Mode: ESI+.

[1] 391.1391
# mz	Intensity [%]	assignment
165.021	6.0
177.052	2.6
183.028	11.7	C8H7O5+
195.036	2.5
208.037	6.1
211.023	35.4
212.028	3.5
226.047	30.6	C10H10O6+•
227.047	6.8
241.071	100.0	C11H13O6+
242.075	9.7
287.055	3.6
313.074	4.0
329.068	3.0
331.117	2.9
344.053	2.8
345.062	2.8
359.081	6.5
379.114	2.4
389.126	22.1
389.218	2.8
391.140	71.0	precursor
Ion C20H23O8+, likely [M+H]+ of C20H22O8; structure open. This scan alone may not settle the call. tR 4.5 min.

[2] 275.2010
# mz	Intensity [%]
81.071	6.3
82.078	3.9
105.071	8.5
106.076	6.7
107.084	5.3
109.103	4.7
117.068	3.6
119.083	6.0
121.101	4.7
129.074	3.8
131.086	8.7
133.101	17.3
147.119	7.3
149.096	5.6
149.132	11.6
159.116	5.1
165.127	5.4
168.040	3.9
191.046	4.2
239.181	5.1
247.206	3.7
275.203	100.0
Precursor loses CO to 247.206, 2 H2O to 239.181. Low-mass fragments fit 165.127 C11H17O+, 149.132 C11H17+, 131.086 C10H11+, 121.101 C9H13+. Formula: undetermined. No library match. tR 4.2 min.

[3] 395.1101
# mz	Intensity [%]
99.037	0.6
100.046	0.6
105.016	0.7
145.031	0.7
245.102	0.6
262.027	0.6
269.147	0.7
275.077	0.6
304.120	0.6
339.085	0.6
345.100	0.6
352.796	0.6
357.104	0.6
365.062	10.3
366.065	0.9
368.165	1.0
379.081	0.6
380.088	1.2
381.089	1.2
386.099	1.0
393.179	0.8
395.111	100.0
Ion C20H20NaO7+, likely [M+Na]+ of C20H20O7; structure open. tR 4.5 min.

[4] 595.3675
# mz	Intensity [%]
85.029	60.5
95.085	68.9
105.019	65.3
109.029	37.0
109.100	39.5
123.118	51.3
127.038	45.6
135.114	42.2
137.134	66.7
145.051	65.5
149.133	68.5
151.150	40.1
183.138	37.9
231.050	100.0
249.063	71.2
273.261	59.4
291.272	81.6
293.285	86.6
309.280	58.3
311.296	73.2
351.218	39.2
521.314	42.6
Tentative composition C29H55O12+. This scan alone may not settle the call. tR 4.1 min.

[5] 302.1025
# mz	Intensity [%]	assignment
137.060	1.7	C8H9O2+
159.115	1.4
170.060	5.3	C11H8NO+
184.074	2.6
185.084	1.5
196.073	1.4
198.058	7.1
199.066	1.7
213.078	3.7
226.049	6.1
241.073	26.7	C14H11NO3+•
242.075	3.1
244.059	3.5
258.071	1.5
262.099	1.5
269.067	21.4
270.072	2.6
272.055	8.1	C14H10NO5+ loss of C2H6
286.068	2.1
287.078	41.1	C15H13NO5+•
288.080	5.6
302.103	100.0	precursor
The ion is C16H16NO5+. This scan alone may not settle the call. tR 4.3 min.
Ranked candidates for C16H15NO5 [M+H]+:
Citpressine I, COc1cc(O)c2c(=O)c3ccc(O)c(OC)c3n(C)c2c1: 0.09
Citrusinine I, COc1cc(O)c2c(=O)c3cccc(O)c3n(C)c2c1OC: 0.08
1,5-dihydroxy-2,3-dimethoxy-10-methyl-9-acridone, COc1cc2c(c(O)c1OC)c(=O)c1cccc(O)c1n2C: 0.04
grandisine I, COc1cc(O)c2c(=O)c3ccc(OC)c(O)c3n(C)c2c1: 0.04
other: 0.75

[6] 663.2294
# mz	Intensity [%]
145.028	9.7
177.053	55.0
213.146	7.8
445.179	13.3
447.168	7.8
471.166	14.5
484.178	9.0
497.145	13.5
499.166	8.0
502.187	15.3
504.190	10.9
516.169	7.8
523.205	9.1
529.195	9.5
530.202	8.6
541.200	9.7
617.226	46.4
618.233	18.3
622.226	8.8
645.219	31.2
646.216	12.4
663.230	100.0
Precursor loses H2O to 645.219. Ranked ion formulas (unconfirmed): C33H35N4O11+ (score 0.11, explains 91%). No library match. tR 4.5 min.

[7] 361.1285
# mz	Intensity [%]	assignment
123.078	9.0
151.074	7.0
152.020	6.8
161.136	10.6
167.039	7.4
177.005	6.8
181.065	7.2	C13H9O+
191.049	8.5
196.035	27.9
211.059	100.0	C10H11O5+
212.066	11.0
217.201	9.7
301.072	7.6	C16H13O6+ loss of C3H8O
301.193	8.1
314.030	7.0
323.188	9.7
326.074	9.9
327.156	9.9
329.093	11.3
346.068	16.9
359.127	17.8
361.130	65.1
Tentative composition C19H21O7+. tR 4.3 min.

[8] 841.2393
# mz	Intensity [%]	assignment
81.069	7.1	C6H9+
103.035	8.4
127.038	31.2
135.117	8.9	C10H15+
145.051	10.0
207.067	10.6
253.072	11.9	C12H13O6+
271.077	10.5
289.250	7.3
301.070	7.5	C16H13O6+
307.266	20.1
323.096	6.0
333.064	7.3
343.042	8.3
361.056	13.3	C17H13O9+
369.105	5.6
376.080	10.4	C18H16O9+•
391.103	100.0	C19H19O9+
392.107	25.1
447.187	5.6	C20H31O11+
839.430	8.1
841.242	10.9	precursor
Tentative composition C37H45O22+. This scan alone may not settle the call. tR 4.1 min.

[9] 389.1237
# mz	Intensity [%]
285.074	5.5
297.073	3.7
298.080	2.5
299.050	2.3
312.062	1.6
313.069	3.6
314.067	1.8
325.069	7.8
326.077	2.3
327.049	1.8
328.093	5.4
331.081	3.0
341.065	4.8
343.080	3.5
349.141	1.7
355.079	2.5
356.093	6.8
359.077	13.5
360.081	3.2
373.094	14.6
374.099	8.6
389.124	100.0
The ion is C20H21O8+. This scan alone may not settle the call. tR 4.2 min.

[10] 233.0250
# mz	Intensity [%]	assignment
126.004	0.8
159.971	7.8	C6H4Cl2N+ loss of C3H7NO
161.969	2.0
173.008	0.7
187.972	1.2
189.160	0.6
189.966	0.8
208.202	0.6
213.754	0.5
233.025	100.0	precursor
[M+H]+ of C9H10Cl2N2O; probably Diuron, CN(C)C(=O)Nc1ccc(Cl)c(Cl)c1 or a near isomer. tR 4.4 min.
Ranked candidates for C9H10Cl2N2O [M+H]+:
Diuron, CN(C)C(=O)Nc1ccc(Cl)c(Cl)c1: 0.30
other: 0.70

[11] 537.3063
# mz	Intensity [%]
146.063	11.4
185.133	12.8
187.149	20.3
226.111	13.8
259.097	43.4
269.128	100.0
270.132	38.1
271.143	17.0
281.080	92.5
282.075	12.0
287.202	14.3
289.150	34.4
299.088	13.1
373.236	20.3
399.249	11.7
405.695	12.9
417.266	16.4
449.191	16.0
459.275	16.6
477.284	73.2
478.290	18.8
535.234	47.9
The ion is C29H45O9+. This scan alone may not settle the call. tR 4.3 min.

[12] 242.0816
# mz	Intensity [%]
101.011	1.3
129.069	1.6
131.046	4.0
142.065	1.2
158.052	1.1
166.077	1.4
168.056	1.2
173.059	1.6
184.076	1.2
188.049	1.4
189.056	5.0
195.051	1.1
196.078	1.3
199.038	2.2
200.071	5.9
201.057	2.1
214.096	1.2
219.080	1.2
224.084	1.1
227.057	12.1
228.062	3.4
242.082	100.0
Tentative composition C14H12NO3+. tR 4.2 min.

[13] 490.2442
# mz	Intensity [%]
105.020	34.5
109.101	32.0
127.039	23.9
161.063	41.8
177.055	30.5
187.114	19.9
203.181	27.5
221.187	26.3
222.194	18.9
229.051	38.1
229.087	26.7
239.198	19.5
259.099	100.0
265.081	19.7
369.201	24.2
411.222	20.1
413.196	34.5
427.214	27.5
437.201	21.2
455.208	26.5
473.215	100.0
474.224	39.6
Tentative composition C26H36NO8+. tR 4.6 min.

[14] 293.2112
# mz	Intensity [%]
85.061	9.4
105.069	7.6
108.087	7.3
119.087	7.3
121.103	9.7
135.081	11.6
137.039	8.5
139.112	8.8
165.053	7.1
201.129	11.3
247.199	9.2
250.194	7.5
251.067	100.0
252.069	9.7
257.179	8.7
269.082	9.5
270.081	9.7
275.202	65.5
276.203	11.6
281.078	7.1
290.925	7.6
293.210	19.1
The ion is C18H29O3+. Much of the strong signal is not assigned to this ion. tR 4.2 min.

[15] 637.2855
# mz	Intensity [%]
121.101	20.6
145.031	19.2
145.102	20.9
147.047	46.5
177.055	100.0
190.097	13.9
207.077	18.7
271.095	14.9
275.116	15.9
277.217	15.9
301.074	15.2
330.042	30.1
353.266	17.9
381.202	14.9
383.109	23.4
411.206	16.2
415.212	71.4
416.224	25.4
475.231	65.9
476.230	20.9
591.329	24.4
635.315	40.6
The ion is C32H45O13+. This scan alone may not settle the call. tR 4.3 min.

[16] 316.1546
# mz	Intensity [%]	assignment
81.069	14.9	C6H9+
95.087	7.2
107.086	10.3	C8H11+
123.039	13.1
123.117	13.2	C9H15+
149.023	56.8	C8H5O3+
159.000	9.7
165.097	7.0
168.098	6.6
173.014	9.0
175.040	8.6
176.030	8.3
194.044	100.0	C9H8NO4+
195.051	22.9
203.076	7.6
232.071	9.7
234.073	8.9
245.084	6.8
260.096	14.8
274.112	6.5
287.150	6.3
316.156	19.3	precursor
Tentative composition C18H22NO4+. tR 4.2 min.

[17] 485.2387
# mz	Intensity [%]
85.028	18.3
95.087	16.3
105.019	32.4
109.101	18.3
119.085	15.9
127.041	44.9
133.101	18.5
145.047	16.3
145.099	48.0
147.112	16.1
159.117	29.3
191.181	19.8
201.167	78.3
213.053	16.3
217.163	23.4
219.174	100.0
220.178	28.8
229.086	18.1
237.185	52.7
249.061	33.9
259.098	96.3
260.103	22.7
Ion C24H37O10+, likely [M+H]+ of C24H36O10; structure open. tR 4.0 min.

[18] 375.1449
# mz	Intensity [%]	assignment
95.085	2.2
123.117	2.7
150.030	21.0
151.076	2.3
161.019	2.0
163.078	3.8
165.059	2.5
177.054	2.2
178.025	5.6
179.033	2.1
183.042	2.7
191.070	21.3	C11H11O3+
192.073	3.0
196.037	21.2	C9H8O5+•
211.061	86.1	C10H11O5+
212.066	7.3
253.146	1.9
286.088	2.5
305.113	3.0
325.120	2.5
342.080	2.1
375.144	100.0	precursor
Ion C20H23O7+, likely [M+H]+ of C20H22O7; structure open. This scan alone may not settle the call. tR 4.2 min.
Ranked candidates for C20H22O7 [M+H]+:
COc1ccc(C=CC(=O)c2c(O)cc(OC)c(OC)c2OC)cc1OC: 0.04
5,6,7,3',4'-Pentamethoxyflavanone, COc1ccc(C2CC(=O)c3c(cc(OC)c(OC)c3OC)O2)cc1OC: 0.03
COc1ccc(OC)c(C=CC(=O)c2c(OC)cc(OC)c(OC)c2O)c1: 0.03
3',4',5,7,8-Pentamethoxyflavanone, COc1ccc(C2CC(=O)c3c(OC)cc(OC)c(OC)c3O2)cc1OC: 0.03
other: 0.87

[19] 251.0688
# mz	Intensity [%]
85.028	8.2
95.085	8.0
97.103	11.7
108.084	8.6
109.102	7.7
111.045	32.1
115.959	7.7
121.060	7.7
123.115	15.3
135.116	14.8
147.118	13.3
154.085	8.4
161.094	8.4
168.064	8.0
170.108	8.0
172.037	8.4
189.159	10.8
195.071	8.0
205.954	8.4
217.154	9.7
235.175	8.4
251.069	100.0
Tentative composition C14H12NaO3+. Another ion of the same compound would help confirm this. tR 4.6 min.

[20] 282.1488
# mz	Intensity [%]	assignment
90.977	2.4
93.069	2.4
103.052	4.9
121.066	65.9	C8H9O+
122.043	2.4
122.067	6.0
131.048	50.2
132.060	2.8
145.036	3.0
152.105	13.5
163.072	3.1
163.100	5.2
167.027	2.9
179.107	2.5
188.111	5.0
189.105	2.4
190.041	3.5
197.049	2.4
201.934	2.4
207.139	3.5
265.167	3.2
282.149	100.0	precursor
The ion is C18H20NO2+. This scan alone may not settle the call. tR 4.5 min.

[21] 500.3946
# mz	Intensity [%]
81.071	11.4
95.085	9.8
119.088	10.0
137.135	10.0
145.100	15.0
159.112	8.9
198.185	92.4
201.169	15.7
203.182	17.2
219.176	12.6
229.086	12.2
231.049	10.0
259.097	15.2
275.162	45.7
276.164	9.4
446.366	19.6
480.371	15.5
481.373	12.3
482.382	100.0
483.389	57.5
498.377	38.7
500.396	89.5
Tentative composition C28H54NO6+. tR 4.3 min.

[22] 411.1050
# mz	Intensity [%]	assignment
125.057	1.0	C5H10NaO2+
165.058	2.2
169.083	1.1
181.086	1.3	C10H13O3+
194.008	1.2
233.029	2.1	C8H9O8+
234.194	1.0
242.080	1.0
266.827	1.1
274.060	1.0
283.113	1.2
290.056	1.0
301.023	1.1
307.175	1.0
312.160	1.1
327.128	1.2
363.034	1.3
381.059	24.1	C18H14NaO8+ loss of C2H6
382.058	4.7
396.083	17.7	C19H17NaO8+•
397.084	2.0
411.106	100.0	precursor
Ion C20H20NaO8+, likely [M+Na]+ of C20H20O8; structure open. Likely class: Flavonoids. tR 4.4 min.
Ranked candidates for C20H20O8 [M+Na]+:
Myricetin 3,7,3',4',5'-O-Methylether, COc1cc(O)c2c(=O)c(OC)c(-c3cc(OC)c(OC)c(OC)c3)oc2c1: 0.07
Artemetin, COc1ccc(-c2oc3cc(OC)c(OC)c(O)c3c(=O)c2OC)cc1OC: 0.04
other: 0.89

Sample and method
Source: Citrus sinensis
Instrument: maXis 4G
Preparation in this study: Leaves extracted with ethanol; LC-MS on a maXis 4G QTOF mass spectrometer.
Sample metadata: material: leaf; method: maXis 4G LC-MS; extract: ethanol
Dataset: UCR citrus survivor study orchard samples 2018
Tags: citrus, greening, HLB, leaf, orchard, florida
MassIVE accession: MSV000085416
